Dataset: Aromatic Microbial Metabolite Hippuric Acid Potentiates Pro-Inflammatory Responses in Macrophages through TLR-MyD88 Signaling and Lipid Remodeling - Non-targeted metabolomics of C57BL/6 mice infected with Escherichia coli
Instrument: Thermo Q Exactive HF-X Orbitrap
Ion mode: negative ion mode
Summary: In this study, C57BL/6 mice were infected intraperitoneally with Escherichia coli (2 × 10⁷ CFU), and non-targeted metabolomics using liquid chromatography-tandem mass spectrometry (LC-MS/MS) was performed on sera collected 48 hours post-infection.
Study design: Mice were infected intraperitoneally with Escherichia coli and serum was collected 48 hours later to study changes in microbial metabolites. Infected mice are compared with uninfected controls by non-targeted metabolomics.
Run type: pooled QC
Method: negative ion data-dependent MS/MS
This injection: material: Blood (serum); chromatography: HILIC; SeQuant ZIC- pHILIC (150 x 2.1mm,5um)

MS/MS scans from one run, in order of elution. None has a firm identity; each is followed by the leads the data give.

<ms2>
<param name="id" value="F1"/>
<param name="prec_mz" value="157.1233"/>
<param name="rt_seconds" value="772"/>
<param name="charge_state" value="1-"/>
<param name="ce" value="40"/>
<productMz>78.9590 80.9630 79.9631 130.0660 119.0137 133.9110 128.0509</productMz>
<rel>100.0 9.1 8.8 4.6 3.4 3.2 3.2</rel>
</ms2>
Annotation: Tentative composition C9H17O2-. Some main peaks are unassigned, so the spectrum may be mixed. The spectrum may be mixed.

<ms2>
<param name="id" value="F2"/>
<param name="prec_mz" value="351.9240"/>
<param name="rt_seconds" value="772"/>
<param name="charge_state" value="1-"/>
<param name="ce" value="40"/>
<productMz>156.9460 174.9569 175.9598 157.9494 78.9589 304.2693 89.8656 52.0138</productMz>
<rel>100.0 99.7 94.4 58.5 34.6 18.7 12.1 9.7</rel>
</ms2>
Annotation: Reads as inorganic or metal-containing ion.

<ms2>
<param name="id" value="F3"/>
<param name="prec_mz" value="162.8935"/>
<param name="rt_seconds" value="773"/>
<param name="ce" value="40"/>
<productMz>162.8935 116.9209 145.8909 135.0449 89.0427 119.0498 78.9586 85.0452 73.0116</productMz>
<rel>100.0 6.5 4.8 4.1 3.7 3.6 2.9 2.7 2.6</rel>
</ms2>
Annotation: Reads as inorganic or metal-containing ion. This scan alone may not settle the call. The spectrum may be mixed.

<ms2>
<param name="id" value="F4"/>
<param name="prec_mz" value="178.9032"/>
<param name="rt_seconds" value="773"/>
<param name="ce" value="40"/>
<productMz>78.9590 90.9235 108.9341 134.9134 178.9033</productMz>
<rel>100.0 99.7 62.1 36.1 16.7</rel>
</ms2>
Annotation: Reads as inorganic or metal-containing ion.

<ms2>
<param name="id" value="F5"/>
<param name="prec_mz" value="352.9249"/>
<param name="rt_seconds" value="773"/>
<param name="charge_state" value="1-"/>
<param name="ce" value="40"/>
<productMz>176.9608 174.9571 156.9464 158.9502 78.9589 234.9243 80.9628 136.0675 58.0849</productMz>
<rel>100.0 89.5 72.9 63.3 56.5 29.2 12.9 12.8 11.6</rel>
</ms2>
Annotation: Reads as inorganic or metal-containing ion.

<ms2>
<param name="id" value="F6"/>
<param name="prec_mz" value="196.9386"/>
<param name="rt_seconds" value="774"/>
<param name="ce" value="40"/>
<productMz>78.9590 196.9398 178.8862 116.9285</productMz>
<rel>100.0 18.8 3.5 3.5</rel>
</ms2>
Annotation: Reads as inorganic or metal-containing ion.

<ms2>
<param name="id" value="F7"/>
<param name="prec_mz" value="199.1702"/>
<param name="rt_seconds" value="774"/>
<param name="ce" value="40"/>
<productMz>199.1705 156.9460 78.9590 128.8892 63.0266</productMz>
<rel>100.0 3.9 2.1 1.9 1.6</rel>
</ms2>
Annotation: Tentative composition C12H23O2-.

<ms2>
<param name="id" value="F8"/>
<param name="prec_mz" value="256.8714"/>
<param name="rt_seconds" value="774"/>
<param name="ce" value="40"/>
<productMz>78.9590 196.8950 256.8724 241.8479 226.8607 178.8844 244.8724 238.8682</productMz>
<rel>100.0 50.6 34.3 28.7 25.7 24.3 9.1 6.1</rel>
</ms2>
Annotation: Reads as inorganic or metal-containing ion.
